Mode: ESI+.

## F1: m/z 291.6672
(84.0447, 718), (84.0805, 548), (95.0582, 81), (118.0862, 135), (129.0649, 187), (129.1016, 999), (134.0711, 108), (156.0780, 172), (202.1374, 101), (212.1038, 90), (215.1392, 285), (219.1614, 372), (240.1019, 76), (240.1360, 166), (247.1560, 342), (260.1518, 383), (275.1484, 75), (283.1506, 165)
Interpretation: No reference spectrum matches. No formula scored well. Low-mass fragments fit 84.0805 C5H10N+, 84.0447 C4H6NO+. It comes off at 47 s.

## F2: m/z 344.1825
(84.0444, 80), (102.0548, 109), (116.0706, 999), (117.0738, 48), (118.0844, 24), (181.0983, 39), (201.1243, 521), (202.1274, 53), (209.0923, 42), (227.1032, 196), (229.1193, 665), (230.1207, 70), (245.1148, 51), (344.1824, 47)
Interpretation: Tentatively Val-Glu-Pro, CC(C)C(N)C(=O)NC(CCC(=O)O)C(=O)N1CCCC1C(=O)O or a related isomer (C15H25N3O6, [M+H]+). It comes off at 33 s.
Structure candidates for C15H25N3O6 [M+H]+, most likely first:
Val-Glu-Pro, CC(C)C(N)C(=O)NC(CCC(=O)O)C(=O)N1CCCC1C(=O)O: 65%
Glu-Val-Pro, CC(C)C(NC(=O)C(N)CCC(=O)O)C(=O)N1CCCC1C(=O)O: 7%
none of these: 28%
Peaks:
84.0444 C4H6NO+
102.0548 C4H8NO2+
116.0706 C5H10NO2+
201.1243 C9H17N2O3+
209.0923 C10H13N2O3+
227.1032 C10H15N2O4+
229.1193 C10H17N2O4+
245.1148 C10H17N2O5+ loss of C5H9NO
344.1824 C15H26N3O6+ precursor

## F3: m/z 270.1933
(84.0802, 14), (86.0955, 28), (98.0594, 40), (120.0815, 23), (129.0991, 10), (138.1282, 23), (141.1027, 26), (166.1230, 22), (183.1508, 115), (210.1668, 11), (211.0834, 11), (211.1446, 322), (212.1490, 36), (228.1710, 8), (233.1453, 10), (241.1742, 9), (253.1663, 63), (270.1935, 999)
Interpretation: Tentatively cyclo(L-Leu-Arg), CC(C)CC1NC(=O)C(CCCNC(=N)N)NC1=O or a related isomer (C12H23N5O2, [M+H]+). Likely class: Carboxylic acids and derivatives. It comes off at 50 s.
Structure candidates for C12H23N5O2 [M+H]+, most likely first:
cyclo(L-Leu-Arg), CC(C)CC1NC(=O)C(CCCNC(=N)N)NC1=O: 44%
CCC(C)C1NC(=O)C(CCCNC(=N)N)NC1=O (in silico): 7%
none of these: 49%
Peaks:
84.0802 C5H10N+
86.0955 C5H12N+
98.0594 C5H8NO+
120.0815 C8H10N+
138.1282 C9H16N+
141.1027 C7H13N2O+
166.1230 C10H16NO+
211.1446 C11H19N2O2+ loss of CH5N3
253.1663 C12H21N4O2+ loss of NH3
270.1935 C12H24N5O2+ precursor

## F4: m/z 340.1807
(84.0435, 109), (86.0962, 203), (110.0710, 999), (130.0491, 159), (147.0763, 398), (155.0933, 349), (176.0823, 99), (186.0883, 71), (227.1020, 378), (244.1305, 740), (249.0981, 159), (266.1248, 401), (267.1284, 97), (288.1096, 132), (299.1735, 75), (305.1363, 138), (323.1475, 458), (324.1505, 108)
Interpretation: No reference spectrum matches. No formula scored well. Low-mass fragments fit 147.0763 C5H11N2O3+, 110.0710 C5H8N3+, 86.0962 C5H12N+. It comes off at 53 s.

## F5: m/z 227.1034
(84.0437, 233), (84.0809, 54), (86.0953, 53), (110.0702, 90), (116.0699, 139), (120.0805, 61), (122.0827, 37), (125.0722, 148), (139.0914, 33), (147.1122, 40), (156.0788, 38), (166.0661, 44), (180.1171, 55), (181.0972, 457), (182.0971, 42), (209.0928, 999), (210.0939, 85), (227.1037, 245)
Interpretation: Tentatively Cyclo(Pro-Glu), O=C(O)CCC1NC(=O)C2CCCN2C1=O or a related isomer (C10H14N2O4, [M+H]+). This scan alone may not settle the call. It comes off at 36 s.
Structure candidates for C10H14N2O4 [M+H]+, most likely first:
Cyclo(Pro-Glu), O=C(O)CCC1NC(=O)C2CCCN2C1=O: 59%
PyroGlu-Pro, O=C1CCC(C(=O)N2CCCC2C(=O)O)N1: 9%
none of these: 32%
Peaks:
84.0437 C4H6NO+
84.0809 C5H10N+
116.0699 C5H10NO2+
120.0805 C8H10N+
181.0972 C9H13N2O2+ loss of CH2O2
209.0928 C10H13N2O3+ loss of H2O
227.1037 C10H15N2O4+ precursor

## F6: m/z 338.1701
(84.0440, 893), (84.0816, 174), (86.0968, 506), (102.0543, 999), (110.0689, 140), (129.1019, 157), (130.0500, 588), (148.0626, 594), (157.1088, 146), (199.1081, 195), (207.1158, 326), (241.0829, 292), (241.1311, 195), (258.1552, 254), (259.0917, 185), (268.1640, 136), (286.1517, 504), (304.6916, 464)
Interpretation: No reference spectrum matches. No formula scored well. Low-mass fragments fit 130.0500 C5H8NO3+, 102.0543 C4H8NO2+, 86.0968 C5H12N+, 84.0816 C5H10N+, 84.0440 C4H6NO+. It comes off at 35 s.

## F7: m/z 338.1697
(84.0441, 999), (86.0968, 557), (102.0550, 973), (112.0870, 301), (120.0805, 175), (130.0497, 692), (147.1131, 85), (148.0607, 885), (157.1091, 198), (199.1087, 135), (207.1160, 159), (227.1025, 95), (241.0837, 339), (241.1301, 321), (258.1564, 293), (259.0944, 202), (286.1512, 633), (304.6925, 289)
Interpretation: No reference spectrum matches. No formula scored well. Low-mass fragments fit 130.0497 C5H8NO3+, 120.0805 C8H10N+, 102.0550 C4H8NO2+, 86.0968 C5H12N+, 84.0441 C4H6NO+. It comes off at 34 s.

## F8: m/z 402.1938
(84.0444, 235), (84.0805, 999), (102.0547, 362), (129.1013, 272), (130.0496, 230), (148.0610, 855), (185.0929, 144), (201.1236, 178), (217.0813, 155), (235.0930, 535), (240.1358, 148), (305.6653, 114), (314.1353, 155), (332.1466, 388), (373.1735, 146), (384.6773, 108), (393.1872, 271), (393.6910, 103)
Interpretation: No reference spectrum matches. No formula scored well. Low-mass fragments fit 130.0496 C5H8NO3+, 102.0547 C4H8NO2+, 84.0805 C5H10N+, 84.0444 C4H6NO+. It comes off at 41 s.

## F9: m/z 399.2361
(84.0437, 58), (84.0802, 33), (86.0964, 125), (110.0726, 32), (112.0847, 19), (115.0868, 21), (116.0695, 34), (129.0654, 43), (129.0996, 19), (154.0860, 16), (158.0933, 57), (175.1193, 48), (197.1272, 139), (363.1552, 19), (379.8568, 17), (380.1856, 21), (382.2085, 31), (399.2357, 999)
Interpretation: Likely Pyroglutamylisoleucylarginine, CCC(C)C(NC(=O)C1CCC(=O)N1)C(=O)NC(CCCN=C(N)N)C(=O)O or a close isomer (C17H30N6O5, [M+H]+). It comes off at 51 s.
Structure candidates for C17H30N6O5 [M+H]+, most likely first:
CC(C)CC(NC(=O)C1CCC(=O)N1)C(=O)NC(CCCN=C(N)N)C(=O)O: 13%
Pyroglutamylisoleucylarginine, CCC(C)C(NC(=O)C1CCC(=O)N1)C(=O)NC(CCCN=C(N)N)C(=O)O: 8%
none of these: 79%
Peaks:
84.0437 C4H6NO+
84.0802 C5H10N+
86.0964 C5H12N+
115.0868 C5H11N2O+
129.0654 C5H9N2O2+
154.0860 C8H12NO2+
158.0933 C6H12N3O2+
175.1193 C6H15N4O2+
197.1272 C8H15N5O+•
382.2085 C17H28N5O5+ loss of NH3
399.2357 C17H31N6O5+ precursor

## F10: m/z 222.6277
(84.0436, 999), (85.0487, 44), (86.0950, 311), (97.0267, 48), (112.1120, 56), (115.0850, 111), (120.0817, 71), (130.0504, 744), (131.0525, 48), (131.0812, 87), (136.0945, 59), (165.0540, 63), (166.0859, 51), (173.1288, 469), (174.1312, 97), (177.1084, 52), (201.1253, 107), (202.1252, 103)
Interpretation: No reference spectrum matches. No formula scored well. It comes off at 56 s.

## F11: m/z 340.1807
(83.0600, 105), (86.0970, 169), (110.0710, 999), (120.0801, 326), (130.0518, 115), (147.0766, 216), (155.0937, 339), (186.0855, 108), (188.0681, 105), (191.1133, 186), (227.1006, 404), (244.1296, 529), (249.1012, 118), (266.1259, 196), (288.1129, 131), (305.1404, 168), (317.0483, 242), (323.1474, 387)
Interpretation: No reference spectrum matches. No formula scored well. Low-mass fragments fit 120.0801 C8H10N+, 110.0710 C5H8N3+, 86.0970 C5H12N+, 83.0600 C4H7N2+. It comes off at 55 s.

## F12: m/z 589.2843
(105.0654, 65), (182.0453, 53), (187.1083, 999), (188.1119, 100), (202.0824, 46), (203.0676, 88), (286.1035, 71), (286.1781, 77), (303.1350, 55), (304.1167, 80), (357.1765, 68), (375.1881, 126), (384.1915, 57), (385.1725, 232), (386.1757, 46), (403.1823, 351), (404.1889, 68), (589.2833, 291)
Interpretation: Ion C24H41N6O11+, likely [M+H]+ of C24H40N6O11; structure open. It comes off at 56 s.
Peaks:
105.0654 C3H9N2O2+
187.1083 C8H15N2O3+
202.0824 C7H12N3O4+
286.1035 C11H16N3O6+
384.1915 C21H26N3O4+
403.1823 C16H27N4O8+
404.1889 C13H30N3O11+
589.2833 C24H41N6O11+ precursor

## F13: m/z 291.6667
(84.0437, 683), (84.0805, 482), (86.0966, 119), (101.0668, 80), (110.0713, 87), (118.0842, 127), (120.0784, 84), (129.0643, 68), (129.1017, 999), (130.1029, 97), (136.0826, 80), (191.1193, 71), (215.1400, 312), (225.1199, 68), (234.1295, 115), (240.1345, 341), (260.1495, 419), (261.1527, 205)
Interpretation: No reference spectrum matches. No formula scored well. Low-mass fragments fit 86.0966 C5H12N+, 84.0805 C5H10N+. It comes off at 50 s.

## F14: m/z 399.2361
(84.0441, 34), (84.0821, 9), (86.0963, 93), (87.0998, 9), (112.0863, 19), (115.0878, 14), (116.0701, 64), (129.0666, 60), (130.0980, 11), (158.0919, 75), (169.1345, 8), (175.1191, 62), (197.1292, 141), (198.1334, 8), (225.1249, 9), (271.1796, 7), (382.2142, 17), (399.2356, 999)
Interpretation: Likely Pyroglutamylisoleucylarginine, CCC(C)C(NC(=O)C1CCC(=O)N1)C(=O)NC(CCCN=C(N)N)C(=O)O or a close isomer (C17H30N6O5, [M+H]+). Likely class: Polypeptides. It comes off at 50 s.
Structure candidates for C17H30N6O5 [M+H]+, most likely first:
CC(C)CC(NC(=O)C1CCC(=O)N1)C(=O)NC(CCCN=C(N)N)C(=O)O: 13%
Pyroglutamylisoleucylarginine, CCC(C)C(NC(=O)C1CCC(=O)N1)C(=O)NC(CCCN=C(N)N)C(=O)O: 8%
none of these: 79%
Peaks:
84.0441 C4H6NO+
86.0963 C5H12N+
112.0863 C5H10N3+
116.0701 C5H10NO2+
129.0666 C5H9N2O2+
130.0980 C5H12N3O+
158.0919 C6H12N3O2+
169.1345 C9H17N2O+
175.1191 C6H15N4O2+
197.1292 C10H17N2O2+
225.1249 C11H17N2O3+
399.2356 C17H31N6O5+ precursor

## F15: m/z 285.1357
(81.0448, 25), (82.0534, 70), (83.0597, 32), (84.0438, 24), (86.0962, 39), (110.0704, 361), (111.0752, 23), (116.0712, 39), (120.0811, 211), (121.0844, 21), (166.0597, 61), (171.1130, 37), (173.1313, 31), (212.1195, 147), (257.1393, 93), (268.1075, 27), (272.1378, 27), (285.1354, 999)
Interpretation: Tentatively CYCLO(-HIS-PHE), O=C1NC(Cc2cnc[nH]2)C(=O)NC1Cc1ccccc1 or a related isomer (C15H16N4O2, [M+H]+). It comes off at 51 s.
Structure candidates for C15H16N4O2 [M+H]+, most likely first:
CYCLO(-HIS-PHE), O=C1NC(Cc2cnc[nH]2)C(=O)NC1Cc1ccccc1: 61%
none of these: 39%
Peaks:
81.0448 C4H5N2+
83.0597 C4H7N2+
84.0438 C4H6NO+
86.0962 C5H12N+
110.0704 C5H8N3+
116.0712 C5H10NO2+
120.0811 C8H10N+
257.1393 C14H17N4O+ loss of CO
268.1075 C15H14N3O2+ loss of NH3
285.1354 C15H17N4O2+ precursor

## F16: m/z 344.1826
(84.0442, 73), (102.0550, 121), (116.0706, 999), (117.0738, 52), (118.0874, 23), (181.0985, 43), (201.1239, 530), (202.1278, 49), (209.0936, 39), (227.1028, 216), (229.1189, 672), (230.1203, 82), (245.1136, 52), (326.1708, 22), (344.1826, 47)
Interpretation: Tentatively Val-Glu-Pro, CC(C)C(N)C(=O)NC(CCC(=O)O)C(=O)N1CCCC1C(=O)O or a related isomer (C15H25N3O6, [M+H]+). It comes off at 34 s.
Structure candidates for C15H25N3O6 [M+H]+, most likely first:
Val-Glu-Pro, CC(C)C(N)C(=O)NC(CCC(=O)O)C(=O)N1CCCC1C(=O)O: 65%
Glu-Val-Pro, CC(C)C(NC(=O)C(N)CCC(=O)O)C(=O)N1CCCC1C(=O)O: 7%
none of these: 28%
Peaks:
84.0442 C4H6NO+
102.0550 C4H8NO2+
116.0706 C5H10NO2+
181.0985 C9H13N2O2+
201.1239 C9H17N2O3+
227.1028 C10H15N2O4+
229.1189 C10H17N2O4+
245.1136 C10H17N2O5+ loss of C5H9NO
344.1826 C15H26N3O6+ precursor

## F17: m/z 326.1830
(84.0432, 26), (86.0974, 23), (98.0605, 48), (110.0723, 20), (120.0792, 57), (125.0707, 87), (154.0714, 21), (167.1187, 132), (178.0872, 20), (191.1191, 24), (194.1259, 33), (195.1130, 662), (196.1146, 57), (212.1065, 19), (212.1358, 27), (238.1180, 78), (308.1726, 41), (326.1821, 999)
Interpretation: Ion C14H24N5O4+, likely [M+H]+ of C14H23N5O4; structure open. Likely class: Carboxylic acids and derivatives. It comes off at 37 s.
Peaks:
98.0605 C5H8NO+
125.0707 C6H9N2O+
167.1187 C9H15N2O+
194.1259 C5H16N5O3+
195.1130 C10H15N2O2+
212.1358 C5H18N5O4+
238.1180 C11H16N3O3+ loss of C3H8N2O
308.1726 C14H22N5O3+ loss of H2O

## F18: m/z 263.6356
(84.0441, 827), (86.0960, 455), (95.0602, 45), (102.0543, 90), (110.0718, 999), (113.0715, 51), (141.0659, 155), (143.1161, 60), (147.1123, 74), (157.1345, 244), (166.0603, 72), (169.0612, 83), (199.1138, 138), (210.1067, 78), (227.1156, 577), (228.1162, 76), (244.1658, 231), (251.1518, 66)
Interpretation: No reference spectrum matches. No formula scored well. It comes off at 43 s.

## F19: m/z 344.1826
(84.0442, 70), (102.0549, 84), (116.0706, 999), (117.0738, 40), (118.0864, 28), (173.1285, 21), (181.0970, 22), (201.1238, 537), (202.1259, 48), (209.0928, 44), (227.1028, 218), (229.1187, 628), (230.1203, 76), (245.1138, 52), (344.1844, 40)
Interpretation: Tentatively Val-Glu-Pro, CC(C)C(N)C(=O)NC(CCC(=O)O)C(=O)N1CCCC1C(=O)O or a related isomer (C15H25N3O6, [M+H]+). It comes off at 32 s.
Structure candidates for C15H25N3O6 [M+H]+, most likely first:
Val-Glu-Pro, CC(C)C(N)C(=O)NC(CCC(=O)O)C(=O)N1CCCC1C(=O)O: 65%
Glu-Val-Pro, CC(C)C(NC(=O)C(N)CCC(=O)O)C(=O)N1CCCC1C(=O)O: 7%
none of these: 28%
Peaks:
84.0442 C4H6NO+
102.0549 C4H8NO2+
116.0706 C5H10NO2+
201.1238 C9H17N2O3+
209.0928 C10H13N2O3+
227.1028 C10H15N2O4+
229.1187 C10H17N2O4+
245.1138 C10H17N2O5+ loss of C5H9NO
344.1844 C15H26N3O6+ precursor

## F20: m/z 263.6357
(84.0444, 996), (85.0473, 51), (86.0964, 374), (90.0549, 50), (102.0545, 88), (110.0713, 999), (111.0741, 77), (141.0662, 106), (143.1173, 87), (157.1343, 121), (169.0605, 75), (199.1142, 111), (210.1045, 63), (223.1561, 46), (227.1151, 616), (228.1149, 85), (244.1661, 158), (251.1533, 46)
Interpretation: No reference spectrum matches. No formula scored well. It comes off at 41 s.

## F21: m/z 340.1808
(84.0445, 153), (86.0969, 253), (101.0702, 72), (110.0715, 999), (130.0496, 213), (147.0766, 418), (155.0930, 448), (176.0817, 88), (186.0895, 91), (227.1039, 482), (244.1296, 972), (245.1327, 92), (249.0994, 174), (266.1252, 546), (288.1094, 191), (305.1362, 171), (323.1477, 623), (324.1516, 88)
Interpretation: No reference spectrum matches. No formula scored well. Low-mass fragments fit 130.0496 C5H8NO3+, 101.0702 C4H9N2O+, 86.0969 C5H12N+, 84.0445 C4H6NO+. It comes off at 52 s.

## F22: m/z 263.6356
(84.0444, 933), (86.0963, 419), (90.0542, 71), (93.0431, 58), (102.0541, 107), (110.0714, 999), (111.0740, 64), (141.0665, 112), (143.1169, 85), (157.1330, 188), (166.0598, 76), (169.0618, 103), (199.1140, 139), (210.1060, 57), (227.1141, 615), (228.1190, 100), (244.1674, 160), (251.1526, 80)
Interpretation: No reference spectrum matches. No formula scored well. It comes off at 42 s.

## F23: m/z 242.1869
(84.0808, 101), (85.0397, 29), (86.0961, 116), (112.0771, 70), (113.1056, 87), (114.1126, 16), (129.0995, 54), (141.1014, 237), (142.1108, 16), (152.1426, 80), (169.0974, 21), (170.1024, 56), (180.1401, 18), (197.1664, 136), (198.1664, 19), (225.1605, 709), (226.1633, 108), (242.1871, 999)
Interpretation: Ion C12H24N3O2+, likely [M+H]+ of C12H23N3O2; structure open. It comes off at 37 s.
Structure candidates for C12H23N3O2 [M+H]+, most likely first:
3-(4-aminobutyl)-6-(2-methylpropyl)piperazine-2,5-dione, CC(C)CC1NC(=O)C(CCCCN)NC1=O: 40%
3-(4-aminobutyl)-6-[(2S)-butan-2-yl]piperazine-2,5-dione, CCC(C)C1NC(=O)C(CCCCN)NC1=O (in silico): 10%
none of these: 50%
Peaks:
84.0808 C5H10N+
85.0397 C3H5N2O+
86.0961 C5H12N+
141.1014 C7H13N2O+
152.1426 C10H18N+ loss of C2H6N2O2
225.1605 C12H21N2O2+ loss of NH3
242.1871 C12H24N3O2+ precursor

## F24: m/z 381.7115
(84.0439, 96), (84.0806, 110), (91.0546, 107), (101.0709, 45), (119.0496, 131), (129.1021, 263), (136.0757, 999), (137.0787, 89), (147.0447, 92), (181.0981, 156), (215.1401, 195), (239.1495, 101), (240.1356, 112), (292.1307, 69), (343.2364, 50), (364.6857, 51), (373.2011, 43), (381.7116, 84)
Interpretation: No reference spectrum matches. No formula scored well. Low-mass fragments fit 91.0546 C7H7+, 84.0806 C5H10N+, 84.0439 C4H6NO+. It comes off at 37 s.

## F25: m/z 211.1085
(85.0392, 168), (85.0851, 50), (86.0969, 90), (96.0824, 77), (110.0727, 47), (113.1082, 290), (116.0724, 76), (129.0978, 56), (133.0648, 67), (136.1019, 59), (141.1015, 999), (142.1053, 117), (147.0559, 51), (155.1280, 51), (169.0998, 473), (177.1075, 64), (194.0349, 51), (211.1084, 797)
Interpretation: Ion formula probably C10H15N2O3+. May be an in-source fragment. It comes off at 44 s.
Peaks:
85.0392 C3H5N2O+
86.0969 C5H12N+
113.1082 C6H13N2+ loss of C4H2O3
133.0648 C9H9O+ loss of CH6N2O2
141.1015 C7H13N2O+ loss of C3H2O2
147.0559 C8H7N2O+ loss of C2H8O2
211.1084 C10H15N2O3+ precursor

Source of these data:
Sample origin: Escherichia coli
Instrument: maXis 4G
Study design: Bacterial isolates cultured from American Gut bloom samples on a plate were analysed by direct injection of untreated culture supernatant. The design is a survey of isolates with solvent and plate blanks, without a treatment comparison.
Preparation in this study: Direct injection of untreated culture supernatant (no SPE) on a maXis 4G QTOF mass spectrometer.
Sample metadata: extract: untreated, no SPE; setting: American Gut bloom isolates; method: direct injection, maXis 4G; material: culture supernatant
Study: AMG Bloom Attack untreated supernatant
